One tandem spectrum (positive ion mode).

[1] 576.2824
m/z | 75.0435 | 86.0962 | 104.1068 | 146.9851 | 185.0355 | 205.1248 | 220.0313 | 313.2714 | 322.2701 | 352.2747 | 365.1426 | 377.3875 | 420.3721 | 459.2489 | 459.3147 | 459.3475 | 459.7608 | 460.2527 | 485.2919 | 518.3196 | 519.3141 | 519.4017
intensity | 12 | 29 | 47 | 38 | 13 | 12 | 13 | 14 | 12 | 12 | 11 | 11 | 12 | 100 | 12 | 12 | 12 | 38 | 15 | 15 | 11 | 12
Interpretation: Fragments with one fitting formula: 104.1068 C5H14NO+, 86.0962 C5H12N+, 75.0435 C3H7O2+. No confident formula. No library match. RT 406 s.

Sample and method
Study organism: Homo sapiens
Acquired on: maXis
Preparation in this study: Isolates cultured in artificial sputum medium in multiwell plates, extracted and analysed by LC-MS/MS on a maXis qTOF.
Material: culture
Medium: artificial sputum medium
Title: CF Strains ASM Media
Keywords: Cystic Fibrosis, isolates, pathogen
